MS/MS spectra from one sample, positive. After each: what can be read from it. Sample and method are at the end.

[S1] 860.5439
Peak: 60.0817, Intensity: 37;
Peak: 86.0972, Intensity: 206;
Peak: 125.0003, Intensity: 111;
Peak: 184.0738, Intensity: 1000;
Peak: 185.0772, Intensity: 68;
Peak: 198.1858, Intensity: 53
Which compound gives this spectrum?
Best ion formula, uncertain: C46H80NNaO10P+. This ion alone may not settle the call. Elutes at 13.1 min.
Peak assignments: 86.0972 C5H12N+; 198.1858 C12H24NO+

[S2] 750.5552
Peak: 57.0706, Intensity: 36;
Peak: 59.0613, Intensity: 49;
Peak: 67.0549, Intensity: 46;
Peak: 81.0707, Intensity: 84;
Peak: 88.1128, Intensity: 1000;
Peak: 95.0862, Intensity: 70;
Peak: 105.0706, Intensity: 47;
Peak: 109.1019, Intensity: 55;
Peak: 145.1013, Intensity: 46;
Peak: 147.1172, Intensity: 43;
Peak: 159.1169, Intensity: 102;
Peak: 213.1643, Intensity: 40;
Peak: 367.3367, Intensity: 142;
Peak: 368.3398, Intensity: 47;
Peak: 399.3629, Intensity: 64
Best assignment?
Small ions: 109.1019 C8H13+, 95.0862 C7H11+, 88.1128 C5H14N+, 81.0707 C6H9+. No confident formula. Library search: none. Elutes at 16.3 min.

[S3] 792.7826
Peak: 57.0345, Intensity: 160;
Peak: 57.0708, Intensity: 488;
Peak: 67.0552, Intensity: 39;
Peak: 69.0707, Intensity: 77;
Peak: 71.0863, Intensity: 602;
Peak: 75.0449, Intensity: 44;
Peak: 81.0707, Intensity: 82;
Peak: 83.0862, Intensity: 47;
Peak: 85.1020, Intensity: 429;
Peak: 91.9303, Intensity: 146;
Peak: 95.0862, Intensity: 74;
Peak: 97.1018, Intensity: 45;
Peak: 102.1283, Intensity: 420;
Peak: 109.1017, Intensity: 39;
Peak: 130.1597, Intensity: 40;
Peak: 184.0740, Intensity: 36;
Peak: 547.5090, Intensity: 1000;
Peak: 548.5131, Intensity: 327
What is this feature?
Small ions: 102.1283 C6H16N+, 95.0862 C7H11+, 85.1020 C6H13+, 81.0707 C6H9+, 71.0863 C5H11+, 69.0707 C5H9+, 57.0708 C4H9+, 57.0345 C3H5O+. No confident formula. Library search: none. Elutes at 17.1 min.

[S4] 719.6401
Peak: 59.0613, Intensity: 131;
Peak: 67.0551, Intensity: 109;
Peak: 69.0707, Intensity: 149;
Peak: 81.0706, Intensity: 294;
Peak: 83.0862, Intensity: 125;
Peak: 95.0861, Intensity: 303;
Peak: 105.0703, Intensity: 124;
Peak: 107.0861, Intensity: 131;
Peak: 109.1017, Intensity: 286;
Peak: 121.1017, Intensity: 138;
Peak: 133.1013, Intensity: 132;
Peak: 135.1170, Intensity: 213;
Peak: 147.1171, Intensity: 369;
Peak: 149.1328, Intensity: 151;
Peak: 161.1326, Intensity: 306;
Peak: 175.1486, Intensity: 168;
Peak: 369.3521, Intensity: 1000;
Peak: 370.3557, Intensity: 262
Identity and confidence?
Tentatively CCCCCc1oc(CCCCCCCCCCC(=O)OC2CCC3(C)C(=CCC4C3CCC3(C)C(C(C)CCCC(C)C)CCC43)C2)c(C)c1C or a related isomer (C49H82O3, [M+H]+). Class: Steroids and steroid derivatives. Elutes at 17.1 min.
Peak assignments: 67.0551 C5H7+; 69.0707 C5H9+; 81.0706 C6H9+; 83.0862 C6H11+; 95.0861 C7H11+; 105.0703 C8H9+; 107.0861 C8H11+; 109.1017 C8H13+; 121.1017 C9H13+; 133.1013 C10H13+; 135.1170 C10H15+; 147.1171 C11H15+; 149.1328 C11H17+; 161.1326 C12H17+; 175.1486 C13H19+; 369.3521 C27H45+
Candidates for C49H82O3 [M+H]+, with the chance of each: 0.16 CCCCCc1oc(CCCCCCCCCCC(=O)OC2CCC3(C)C(=CCC4C3CCC3(C)C(C(C)CCCC(C)C)CCC43)C2)c(C)c1C; 0.07 CCCc1oc(CCCCCCCCCCCCC(=O)OC2CCC3(C)C(=CCC4C3CCC3(C)C(C(C)CCCC(C)C)CCC43)C2)c(C)c1C; 0.77 something else

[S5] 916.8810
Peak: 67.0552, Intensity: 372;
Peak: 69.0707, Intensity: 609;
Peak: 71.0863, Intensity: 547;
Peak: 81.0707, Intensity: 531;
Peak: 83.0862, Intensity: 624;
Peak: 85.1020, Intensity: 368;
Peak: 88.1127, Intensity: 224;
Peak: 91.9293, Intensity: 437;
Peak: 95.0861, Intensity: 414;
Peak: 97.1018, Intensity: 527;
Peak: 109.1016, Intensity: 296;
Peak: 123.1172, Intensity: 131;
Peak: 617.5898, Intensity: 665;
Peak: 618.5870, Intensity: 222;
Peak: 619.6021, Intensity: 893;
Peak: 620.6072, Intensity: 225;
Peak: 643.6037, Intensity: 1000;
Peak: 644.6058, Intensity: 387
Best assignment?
Small ions: 123.1172 C9H15+, 109.1016 C8H13+, 97.1018 C7H13+, 95.0861 C7H11+, 88.1127 C5H14N+, 85.1020 C6H13+, 83.0862 C6H11+, 81.0707 C6H9+, 71.0863 C5H11+, 69.0707 C5H9+, 67.0552 C5H7+. No confident formula. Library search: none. Elutes at 17.5 min.

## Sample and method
Organism: Homo sapiens
Acquired on: Q-Exactive
Preparation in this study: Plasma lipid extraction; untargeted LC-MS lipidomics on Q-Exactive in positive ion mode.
Material: plasma
Method: positive mode LC-MS, Q-Exactive
Clinical group: early-stage lung cancer
Study: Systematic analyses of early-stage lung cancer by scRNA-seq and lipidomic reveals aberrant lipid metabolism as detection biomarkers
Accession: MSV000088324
